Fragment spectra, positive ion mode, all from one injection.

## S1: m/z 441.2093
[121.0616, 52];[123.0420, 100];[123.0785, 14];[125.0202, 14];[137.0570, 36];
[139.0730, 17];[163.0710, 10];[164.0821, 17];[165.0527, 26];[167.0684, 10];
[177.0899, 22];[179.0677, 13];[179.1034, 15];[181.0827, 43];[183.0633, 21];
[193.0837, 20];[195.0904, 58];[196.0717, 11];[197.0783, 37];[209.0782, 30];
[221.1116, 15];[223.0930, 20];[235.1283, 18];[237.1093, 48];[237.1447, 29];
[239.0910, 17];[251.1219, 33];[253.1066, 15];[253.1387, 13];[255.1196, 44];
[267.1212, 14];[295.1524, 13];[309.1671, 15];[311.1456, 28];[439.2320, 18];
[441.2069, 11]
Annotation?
Precursor loses C5H8O4 to 309.1671. tR 9.6 min.

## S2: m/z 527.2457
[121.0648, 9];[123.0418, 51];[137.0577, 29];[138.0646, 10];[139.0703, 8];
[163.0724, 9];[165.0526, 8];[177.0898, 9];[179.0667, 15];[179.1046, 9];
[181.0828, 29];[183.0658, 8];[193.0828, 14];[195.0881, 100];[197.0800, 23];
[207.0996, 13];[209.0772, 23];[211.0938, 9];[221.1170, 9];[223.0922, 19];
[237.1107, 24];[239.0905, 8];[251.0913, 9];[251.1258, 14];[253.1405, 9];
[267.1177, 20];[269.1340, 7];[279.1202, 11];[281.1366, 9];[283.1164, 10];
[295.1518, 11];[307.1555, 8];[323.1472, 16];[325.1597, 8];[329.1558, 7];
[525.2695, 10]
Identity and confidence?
Best ion formula, uncertain: C24H40NaO11+. The call may need more than this one scan. Confidence 0.63. tR 9.8 min.

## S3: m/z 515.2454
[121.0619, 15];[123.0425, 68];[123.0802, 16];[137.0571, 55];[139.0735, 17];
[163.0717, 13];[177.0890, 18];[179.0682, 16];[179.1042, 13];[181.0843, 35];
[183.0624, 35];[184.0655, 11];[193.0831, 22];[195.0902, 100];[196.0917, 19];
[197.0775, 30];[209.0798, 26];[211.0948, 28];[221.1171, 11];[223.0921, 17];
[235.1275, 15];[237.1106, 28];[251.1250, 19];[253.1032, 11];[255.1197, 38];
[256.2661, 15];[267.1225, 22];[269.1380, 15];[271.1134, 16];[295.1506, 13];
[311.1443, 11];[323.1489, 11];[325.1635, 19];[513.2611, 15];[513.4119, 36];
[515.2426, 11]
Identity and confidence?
Best ion formula, uncertain: C21H35N6O9+. The call may need more than this one scan. Confidence 0.76. tR 9.4 min.

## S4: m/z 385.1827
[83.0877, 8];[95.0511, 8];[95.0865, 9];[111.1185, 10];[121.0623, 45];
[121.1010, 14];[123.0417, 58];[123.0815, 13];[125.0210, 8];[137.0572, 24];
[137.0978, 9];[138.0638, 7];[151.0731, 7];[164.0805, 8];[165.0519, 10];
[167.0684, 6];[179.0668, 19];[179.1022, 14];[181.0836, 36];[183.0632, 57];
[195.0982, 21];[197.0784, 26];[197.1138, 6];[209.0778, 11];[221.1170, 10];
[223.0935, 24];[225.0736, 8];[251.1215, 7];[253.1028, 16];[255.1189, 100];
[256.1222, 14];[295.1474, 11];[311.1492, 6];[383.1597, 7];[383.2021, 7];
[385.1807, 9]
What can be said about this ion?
Peaks explained: 225.0736 C9H14NaO5+, 121.1010 C9H13+, 95.0865 C7H11+. Best ion formula, uncertain: C17H30NaO8+. Confidence 0.60. tR 9.9 min.

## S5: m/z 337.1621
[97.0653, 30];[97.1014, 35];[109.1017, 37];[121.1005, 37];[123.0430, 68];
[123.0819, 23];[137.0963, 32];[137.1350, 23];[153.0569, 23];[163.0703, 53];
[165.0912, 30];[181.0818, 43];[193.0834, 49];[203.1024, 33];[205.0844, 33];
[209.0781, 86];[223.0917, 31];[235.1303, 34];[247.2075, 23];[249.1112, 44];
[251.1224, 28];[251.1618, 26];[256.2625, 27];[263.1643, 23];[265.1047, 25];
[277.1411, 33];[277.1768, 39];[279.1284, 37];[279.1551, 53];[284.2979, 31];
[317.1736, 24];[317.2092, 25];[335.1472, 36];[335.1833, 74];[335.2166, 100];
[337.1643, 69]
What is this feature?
Best ion formula, uncertain: C16H26NaO6+. The call may need more than this one scan. tR 9.7 min.

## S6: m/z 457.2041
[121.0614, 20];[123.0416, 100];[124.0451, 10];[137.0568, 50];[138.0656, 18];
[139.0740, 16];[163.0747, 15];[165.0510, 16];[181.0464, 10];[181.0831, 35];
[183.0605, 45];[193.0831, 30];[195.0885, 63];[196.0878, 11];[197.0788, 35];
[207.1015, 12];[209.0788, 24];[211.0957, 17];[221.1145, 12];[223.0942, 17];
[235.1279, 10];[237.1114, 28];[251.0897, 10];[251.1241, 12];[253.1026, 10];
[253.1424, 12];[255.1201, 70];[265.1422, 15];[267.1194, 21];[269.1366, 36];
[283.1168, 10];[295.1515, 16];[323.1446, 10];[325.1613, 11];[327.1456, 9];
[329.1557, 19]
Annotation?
Best ion formula, uncertain: C20H34NaO10+. The call may need more than this one scan. Confidence 0.66. tR 9.3 min.

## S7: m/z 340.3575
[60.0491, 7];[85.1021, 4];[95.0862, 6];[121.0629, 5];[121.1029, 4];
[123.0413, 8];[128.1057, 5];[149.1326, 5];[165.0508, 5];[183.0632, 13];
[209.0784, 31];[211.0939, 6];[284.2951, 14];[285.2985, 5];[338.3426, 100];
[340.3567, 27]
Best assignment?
Best ion formula, uncertain: C22H46NO+. This scan alone may not settle the call. tR 9.5 min.

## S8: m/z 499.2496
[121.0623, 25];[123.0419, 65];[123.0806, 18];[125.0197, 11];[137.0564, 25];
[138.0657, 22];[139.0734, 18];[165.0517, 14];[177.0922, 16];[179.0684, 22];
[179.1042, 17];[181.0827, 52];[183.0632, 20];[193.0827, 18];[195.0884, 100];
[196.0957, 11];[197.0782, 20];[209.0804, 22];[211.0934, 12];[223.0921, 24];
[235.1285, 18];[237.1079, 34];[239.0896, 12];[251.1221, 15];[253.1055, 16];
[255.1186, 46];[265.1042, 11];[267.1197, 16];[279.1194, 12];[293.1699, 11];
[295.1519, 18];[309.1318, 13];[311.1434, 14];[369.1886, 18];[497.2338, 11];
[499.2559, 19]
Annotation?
Main product ions: 369.1886 C17H30NaO7+, 179.1042 C9H16NaO2+, 123.0806 C8H11O+. Best ion formula, uncertain: C23H40NaO10+. Confidence 0.52. tR 9.5 min.

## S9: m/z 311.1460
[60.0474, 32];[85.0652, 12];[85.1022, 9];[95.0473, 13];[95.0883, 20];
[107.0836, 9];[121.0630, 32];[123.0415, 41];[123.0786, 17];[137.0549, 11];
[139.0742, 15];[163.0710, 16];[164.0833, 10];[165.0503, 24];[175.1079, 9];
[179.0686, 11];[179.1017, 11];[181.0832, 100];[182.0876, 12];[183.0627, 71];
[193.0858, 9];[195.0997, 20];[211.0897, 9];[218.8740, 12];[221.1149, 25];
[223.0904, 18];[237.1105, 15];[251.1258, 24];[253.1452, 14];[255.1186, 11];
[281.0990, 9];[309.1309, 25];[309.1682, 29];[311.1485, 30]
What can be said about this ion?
Best ion formula, uncertain: C14H24NaO6+. The call may need more than this one scan. Confidence 0.66. tR 9.5 min.

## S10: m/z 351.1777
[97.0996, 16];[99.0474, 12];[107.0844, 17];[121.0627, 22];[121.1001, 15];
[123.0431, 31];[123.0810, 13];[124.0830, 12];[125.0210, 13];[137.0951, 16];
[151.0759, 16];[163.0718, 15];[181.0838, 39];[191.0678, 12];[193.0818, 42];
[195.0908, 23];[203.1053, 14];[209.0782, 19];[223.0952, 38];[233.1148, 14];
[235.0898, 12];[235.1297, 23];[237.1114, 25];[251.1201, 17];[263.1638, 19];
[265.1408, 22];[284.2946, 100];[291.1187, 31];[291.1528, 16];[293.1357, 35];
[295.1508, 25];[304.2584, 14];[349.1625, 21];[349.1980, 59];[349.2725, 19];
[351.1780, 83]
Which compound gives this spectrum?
Best ion formula, uncertain: C17H28NaO6+. This scan alone may not settle the call. tR 9.6 min.

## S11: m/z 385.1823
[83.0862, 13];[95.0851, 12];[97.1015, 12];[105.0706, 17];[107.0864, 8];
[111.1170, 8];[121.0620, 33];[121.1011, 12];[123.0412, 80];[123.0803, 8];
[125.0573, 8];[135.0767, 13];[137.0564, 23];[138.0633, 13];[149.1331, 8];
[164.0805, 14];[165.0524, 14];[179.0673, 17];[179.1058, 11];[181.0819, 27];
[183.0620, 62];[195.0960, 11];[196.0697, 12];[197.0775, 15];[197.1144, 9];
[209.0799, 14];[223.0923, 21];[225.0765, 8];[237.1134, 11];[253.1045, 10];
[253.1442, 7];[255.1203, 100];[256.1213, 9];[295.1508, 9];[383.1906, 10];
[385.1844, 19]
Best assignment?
Fragment formulas: 105.0706 C8H9+, 83.0862 C6H11+. Best ion formula, uncertain: C17H30NaO8+. Confidence 0.60. tR 9.4 min.

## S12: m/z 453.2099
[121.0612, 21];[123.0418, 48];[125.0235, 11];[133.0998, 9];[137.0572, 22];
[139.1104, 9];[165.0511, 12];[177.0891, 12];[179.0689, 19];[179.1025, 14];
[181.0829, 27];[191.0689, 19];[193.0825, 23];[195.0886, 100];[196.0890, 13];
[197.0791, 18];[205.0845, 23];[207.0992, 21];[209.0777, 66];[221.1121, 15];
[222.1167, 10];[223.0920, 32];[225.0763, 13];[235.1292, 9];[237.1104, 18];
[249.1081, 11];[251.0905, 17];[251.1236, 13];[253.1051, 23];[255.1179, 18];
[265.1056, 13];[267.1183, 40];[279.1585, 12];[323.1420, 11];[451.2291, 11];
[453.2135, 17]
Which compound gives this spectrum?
Small ions: 125.0235 C6H5O3+. tR 9.8 min.

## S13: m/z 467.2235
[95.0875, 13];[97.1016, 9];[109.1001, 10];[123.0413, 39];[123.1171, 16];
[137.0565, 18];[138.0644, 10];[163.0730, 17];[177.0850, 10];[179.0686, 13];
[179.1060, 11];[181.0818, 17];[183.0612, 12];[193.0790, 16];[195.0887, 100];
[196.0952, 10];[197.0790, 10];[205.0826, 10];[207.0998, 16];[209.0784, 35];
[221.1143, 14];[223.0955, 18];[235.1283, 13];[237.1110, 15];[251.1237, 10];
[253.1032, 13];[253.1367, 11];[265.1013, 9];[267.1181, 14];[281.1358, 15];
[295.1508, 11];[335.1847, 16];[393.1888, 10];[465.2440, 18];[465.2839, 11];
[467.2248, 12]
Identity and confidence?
Small ions: 123.1171 C9H15+, 97.1016 C7H13+. tR 9.6 min.

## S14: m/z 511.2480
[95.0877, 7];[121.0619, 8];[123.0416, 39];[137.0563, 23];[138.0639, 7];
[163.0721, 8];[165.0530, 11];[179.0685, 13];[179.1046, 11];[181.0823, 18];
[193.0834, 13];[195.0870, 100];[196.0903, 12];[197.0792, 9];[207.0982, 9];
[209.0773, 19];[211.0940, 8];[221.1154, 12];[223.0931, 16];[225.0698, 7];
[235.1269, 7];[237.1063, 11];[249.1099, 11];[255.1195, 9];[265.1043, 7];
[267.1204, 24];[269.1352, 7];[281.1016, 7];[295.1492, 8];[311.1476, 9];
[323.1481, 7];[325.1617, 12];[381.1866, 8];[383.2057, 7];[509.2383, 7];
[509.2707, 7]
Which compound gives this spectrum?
No confident match or formula. tR 10.0 min.

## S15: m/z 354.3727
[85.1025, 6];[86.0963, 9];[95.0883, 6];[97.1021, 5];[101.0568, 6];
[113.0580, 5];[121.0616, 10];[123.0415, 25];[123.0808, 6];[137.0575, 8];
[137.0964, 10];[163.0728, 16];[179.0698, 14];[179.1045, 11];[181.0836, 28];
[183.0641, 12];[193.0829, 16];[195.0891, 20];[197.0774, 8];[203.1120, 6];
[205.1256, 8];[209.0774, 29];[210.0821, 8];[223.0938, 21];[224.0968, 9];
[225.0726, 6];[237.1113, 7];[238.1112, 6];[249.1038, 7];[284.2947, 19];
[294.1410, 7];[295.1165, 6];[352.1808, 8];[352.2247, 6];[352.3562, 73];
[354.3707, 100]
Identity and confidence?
Small ions: 137.0964 C9H13O+, 123.0808 C8H11O+, 86.0963 C5H12N+. tR 9.9 min.

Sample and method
Instrument: maXis
Preparation in this study: C18 reversed-phase UHPLC with Bruker maXis Impact, positive polarity LC-MS/MS.
Run type: standard
Material: standard mix
Study: Rat Pelvic Floor Muscles Test Dataset Upload 2
Keywords: rat, pelvic floor muscles, pregnancy
MassIVE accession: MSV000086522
